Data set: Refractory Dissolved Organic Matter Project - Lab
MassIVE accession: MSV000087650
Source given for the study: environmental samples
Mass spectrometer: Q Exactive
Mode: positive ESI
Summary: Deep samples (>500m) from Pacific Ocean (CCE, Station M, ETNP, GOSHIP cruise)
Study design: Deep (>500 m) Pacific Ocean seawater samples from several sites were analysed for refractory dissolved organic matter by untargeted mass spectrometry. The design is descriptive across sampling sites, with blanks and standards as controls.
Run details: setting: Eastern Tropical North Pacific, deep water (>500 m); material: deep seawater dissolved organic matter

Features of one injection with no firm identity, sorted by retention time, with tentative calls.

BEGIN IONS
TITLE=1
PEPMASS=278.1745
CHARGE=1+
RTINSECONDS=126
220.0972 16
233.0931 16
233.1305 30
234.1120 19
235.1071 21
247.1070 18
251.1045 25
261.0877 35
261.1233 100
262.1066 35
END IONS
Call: Ion C16H24NO3+, likely [M+H]+ of C16H23NO3; structure open. Some main peaks are unassigned, so the spectrum may be mixed.

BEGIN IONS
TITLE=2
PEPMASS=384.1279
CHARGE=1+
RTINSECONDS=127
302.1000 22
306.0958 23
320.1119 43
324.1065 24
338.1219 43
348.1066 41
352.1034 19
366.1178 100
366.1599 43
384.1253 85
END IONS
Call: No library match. No confident formula. Neutral losses: H2O to 366.1178, 2 H2O to 348.1066, CH2O2 to 338.1219, CH2O2 + H2O to 320.1119.

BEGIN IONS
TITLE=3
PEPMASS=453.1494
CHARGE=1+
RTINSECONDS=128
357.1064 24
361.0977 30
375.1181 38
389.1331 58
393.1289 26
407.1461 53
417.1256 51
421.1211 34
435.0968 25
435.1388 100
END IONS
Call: Ion formula probably C20H25N2O10+.
Fragment ions: 435.1388 C20H23N2O9+ (loss of H2O); 421.1211 C19H21N2O9+ (loss of CH4O); 393.1289 C18H21N2O8+ (loss of C2H4O2); 389.1331 C19H21N2O7+ (loss of CH2O2 + H2O); 375.1181 C18H19N2O7+ (loss of C2H6O3); 361.0977 C14H19NO10+•; 357.1064 C18H17N2O6+ (loss of C2H8O4)

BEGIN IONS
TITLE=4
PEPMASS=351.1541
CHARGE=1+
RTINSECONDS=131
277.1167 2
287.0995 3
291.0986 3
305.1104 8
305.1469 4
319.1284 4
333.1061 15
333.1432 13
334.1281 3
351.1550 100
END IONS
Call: Ion formula probably C17H23N2O6+.

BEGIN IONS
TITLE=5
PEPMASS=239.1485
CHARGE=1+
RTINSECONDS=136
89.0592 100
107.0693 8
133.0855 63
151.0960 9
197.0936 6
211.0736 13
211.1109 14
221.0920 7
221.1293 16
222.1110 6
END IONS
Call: [M+H]+ of C10H22O6; a weak lead is pentaethylene glycol, OCCOCCOCCOCCOCCO or something close to it.
Fragment ions: 151.0960 C6H15O4+ (loss of C4H8O2); 133.0855 C6H13O3+; 107.0693 C4H11O3+; 89.0592 C4H9O2+
Candidates for C10H22O6 [M+H]+, with the chance of each: 0.43 pentaethylene glycol, OCCOCCOCCOCCOCCO; 0.57 something else

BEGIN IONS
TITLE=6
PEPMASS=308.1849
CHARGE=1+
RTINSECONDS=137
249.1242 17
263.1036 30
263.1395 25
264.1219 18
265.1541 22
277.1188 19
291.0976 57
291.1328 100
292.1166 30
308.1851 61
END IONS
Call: Likely metal adduct ion.

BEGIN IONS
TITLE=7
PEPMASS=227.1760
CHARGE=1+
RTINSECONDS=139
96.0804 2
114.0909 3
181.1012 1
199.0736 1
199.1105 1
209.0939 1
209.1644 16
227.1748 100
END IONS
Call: Ion C12H23N2O2+, likely [M+H]+ of C12H22N2O2; structure open.
Fragment ions: 227.1748 precursor; 209.1644 C12H21N2O+ (loss of H2O); 114.0909 C6H12NO+; 96.0804 C6H10N+
Candidates for C12H22N2O2 [M+H]+, with the chance of each: 0.11 1,8-diazacyclotetradeca-7,14-diene-7,14-diol, OC1=NCCCCCC(O)=NCCCCC1; 0.05 1,8-diazacyclotetradecane-2,7-dione, O=C1CCCCC(=O)NCCCCCCN1; 0.84 something else

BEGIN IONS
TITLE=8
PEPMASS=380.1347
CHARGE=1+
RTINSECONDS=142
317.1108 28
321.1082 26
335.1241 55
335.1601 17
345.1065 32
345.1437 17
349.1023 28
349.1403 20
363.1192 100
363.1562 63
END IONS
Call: Likely metal adduct ion.

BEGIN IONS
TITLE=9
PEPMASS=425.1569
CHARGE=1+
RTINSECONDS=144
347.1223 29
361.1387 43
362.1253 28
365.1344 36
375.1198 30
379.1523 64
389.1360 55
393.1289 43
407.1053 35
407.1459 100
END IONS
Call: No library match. No confident formula. Neutral losses: H2O to 407.1459, CH4O to 393.1289, 2 H2O to 389.1360, C2H4O2 to 365.1344.

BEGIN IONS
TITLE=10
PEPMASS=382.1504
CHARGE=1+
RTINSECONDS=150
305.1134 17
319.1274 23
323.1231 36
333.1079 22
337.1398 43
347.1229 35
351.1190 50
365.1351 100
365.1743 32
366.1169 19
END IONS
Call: Likely metal adduct ion.

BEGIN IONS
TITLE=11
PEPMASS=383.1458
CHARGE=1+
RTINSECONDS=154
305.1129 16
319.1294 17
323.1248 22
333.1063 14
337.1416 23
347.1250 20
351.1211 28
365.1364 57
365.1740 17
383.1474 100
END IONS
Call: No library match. No confident formula. Neutral losses: 2 H2O to 347.1250, C2H4O2 to 323.1248, CH2O2 + H2O to 319.1294.

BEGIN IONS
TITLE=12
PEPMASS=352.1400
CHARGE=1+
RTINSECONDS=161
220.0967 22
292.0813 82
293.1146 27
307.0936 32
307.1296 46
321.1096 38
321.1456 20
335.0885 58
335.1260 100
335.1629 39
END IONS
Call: Likely metal adduct ion.

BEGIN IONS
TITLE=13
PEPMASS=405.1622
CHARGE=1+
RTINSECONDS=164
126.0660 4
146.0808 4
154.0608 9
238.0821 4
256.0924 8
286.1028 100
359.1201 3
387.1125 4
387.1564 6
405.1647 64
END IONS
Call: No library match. Formula candidates: C16H21N8O5+, score 0.10. Fragments with one fitting formula: 154.0608 C6H8N3O2+.

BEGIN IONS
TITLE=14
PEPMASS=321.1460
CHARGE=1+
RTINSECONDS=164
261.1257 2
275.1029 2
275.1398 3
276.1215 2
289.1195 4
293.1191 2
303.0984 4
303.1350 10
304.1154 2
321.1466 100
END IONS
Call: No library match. No confident formula. Neutral losses: H2O to 303.1350, CH4O to 289.1195, CH2O2 to 275.1398, C2H6O to 275.1029.

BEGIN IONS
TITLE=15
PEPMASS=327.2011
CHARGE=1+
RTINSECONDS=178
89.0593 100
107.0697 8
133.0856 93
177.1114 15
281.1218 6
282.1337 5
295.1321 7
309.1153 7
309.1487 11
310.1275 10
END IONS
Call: Likely heptaethylene glycol, OCCOCCOCCOCCOCCOCCOCCO (C14H30O8, [M+H]+).
Fragment ions: 177.1114 C8H17O4+; 133.0856 C6H13O3+; 107.0697 C4H11O3+; 89.0593 C4H9O2+
Candidates for C14H30O8 [M+H]+, with the chance of each: 0.84 heptaethylene glycol, OCCOCCOCCOCCOCCOCCOCCO; 0.16 something else

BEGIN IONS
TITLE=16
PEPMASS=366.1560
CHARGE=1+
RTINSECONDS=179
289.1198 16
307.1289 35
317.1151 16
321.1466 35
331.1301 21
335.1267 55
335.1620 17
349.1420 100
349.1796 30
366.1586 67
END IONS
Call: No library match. No confident formula.

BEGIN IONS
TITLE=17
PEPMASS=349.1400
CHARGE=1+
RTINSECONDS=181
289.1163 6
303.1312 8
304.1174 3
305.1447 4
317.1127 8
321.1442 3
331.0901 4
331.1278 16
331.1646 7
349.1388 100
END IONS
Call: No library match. No confident formula. Neutral losses: H2O to 331.1278, CO to 321.1442, CH4O to 317.1127, CH3NO to 304.1174.

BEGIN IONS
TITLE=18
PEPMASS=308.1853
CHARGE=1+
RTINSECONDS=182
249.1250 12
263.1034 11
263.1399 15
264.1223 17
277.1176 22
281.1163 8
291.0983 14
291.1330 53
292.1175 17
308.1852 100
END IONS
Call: Likely metal adduct ion.

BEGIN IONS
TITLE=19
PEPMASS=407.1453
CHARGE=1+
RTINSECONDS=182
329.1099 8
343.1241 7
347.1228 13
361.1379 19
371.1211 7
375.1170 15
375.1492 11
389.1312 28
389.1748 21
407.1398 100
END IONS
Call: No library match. No confident formula. Neutral losses: C2H4O2 to 347.1228.

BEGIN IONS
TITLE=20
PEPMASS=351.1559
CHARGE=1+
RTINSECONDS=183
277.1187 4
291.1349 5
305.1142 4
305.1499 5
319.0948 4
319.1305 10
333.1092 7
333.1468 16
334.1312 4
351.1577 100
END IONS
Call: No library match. No confident formula. Neutral losses: CH2O2 to 305.1499, C2H6O to 305.1142, C2H4O2 to 291.1349.

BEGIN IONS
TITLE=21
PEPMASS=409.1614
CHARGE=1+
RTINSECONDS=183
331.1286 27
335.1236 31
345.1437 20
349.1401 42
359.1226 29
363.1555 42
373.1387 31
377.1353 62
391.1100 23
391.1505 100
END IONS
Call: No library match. Formula candidates: C17H30O9P+, score 0.54; C22H26NaO6+, score 0.19. The first would be C17H29O9P as [M+H]+. If C17H30O9P+: fragments: 391.1505 C17H28O8P+, 377.1353 C16H26O8P+, 373.1387 C17H26O7P+, 363.1555 C16H28O7P+, 349.1401 C15H26O7P+, 345.1437 C16H26O6P+, 335.1236 C14H24O7P+, 331.1286 C15H24O6P+. Neutral losses: H2O to 391.1505, CH4O to 377.1353, CH2O2 to 363.1555, C2H4O2 to 349.1401.

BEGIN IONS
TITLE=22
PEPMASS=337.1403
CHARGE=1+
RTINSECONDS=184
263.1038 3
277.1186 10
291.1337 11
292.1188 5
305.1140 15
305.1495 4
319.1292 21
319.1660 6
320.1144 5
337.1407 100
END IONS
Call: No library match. No confident formula. Neutral losses: H2O to 319.1292, CH4O to 305.1140, CH2O2 to 291.1337, C2H4O2 to 277.1186.

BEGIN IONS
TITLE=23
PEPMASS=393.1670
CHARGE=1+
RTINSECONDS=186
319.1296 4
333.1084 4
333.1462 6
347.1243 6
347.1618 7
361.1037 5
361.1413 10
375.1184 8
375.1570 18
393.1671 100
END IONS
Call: Ion formula probably C22H26NaO5+. This scan alone may not settle the call.

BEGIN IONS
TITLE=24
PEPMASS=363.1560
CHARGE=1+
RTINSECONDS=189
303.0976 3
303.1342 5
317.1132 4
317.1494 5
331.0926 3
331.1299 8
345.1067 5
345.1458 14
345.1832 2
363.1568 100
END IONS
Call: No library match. No confident formula. Neutral losses: H2O to 345.1458, CH4O to 331.1299, CH2O2 to 317.1494, C2H4O2 to 303.1342.

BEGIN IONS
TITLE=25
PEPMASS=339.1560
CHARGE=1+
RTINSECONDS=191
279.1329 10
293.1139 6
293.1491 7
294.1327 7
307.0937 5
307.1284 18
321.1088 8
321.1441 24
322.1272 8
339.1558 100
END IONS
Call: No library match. No confident formula. Neutral losses: H2O to 321.1441, CH4O to 307.1284, CH2O2 to 293.1491, C2H6O to 293.1139.

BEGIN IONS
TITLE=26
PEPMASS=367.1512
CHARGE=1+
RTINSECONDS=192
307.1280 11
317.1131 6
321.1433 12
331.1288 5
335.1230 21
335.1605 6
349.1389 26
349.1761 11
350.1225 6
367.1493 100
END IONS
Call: Ion formula probably C20H24NaO5+. This scan alone may not settle the call.

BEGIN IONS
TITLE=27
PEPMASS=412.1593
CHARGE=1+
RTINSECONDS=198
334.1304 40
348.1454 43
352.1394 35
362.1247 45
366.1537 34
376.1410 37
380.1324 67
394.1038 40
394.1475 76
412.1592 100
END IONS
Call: Ion formula probably C19H26NO9+. This scan alone may not settle the call.

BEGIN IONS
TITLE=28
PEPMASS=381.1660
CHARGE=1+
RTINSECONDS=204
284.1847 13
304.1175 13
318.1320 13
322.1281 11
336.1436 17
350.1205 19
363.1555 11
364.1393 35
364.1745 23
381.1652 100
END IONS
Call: Ion formula probably C19H21N6O3+. Another ion of the same compound would help confirm this.
Fragment ions: 381.1652 precursor; 364.1393 C19H18N5O3+ (loss of NH3); 363.1555 C19H19N6O2+ (loss of H2O); 336.1436 C18H18N5O2+ (loss of CH3NO); 322.1281 C17H16N5O2+ (loss of C2H5NO); 304.1175 C17H14N5O+ (loss of C2H7NO2)

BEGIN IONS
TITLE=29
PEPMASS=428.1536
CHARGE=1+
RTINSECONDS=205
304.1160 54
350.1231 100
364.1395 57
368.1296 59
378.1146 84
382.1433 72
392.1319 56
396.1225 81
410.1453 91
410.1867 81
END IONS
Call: Ion formula probably C19H26NO10+. This spectrum alone may not be enough to confirm it.

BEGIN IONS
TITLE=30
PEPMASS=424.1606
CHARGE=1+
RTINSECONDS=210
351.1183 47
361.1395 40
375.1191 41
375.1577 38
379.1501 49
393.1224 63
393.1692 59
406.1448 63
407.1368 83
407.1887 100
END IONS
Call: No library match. No confident formula.
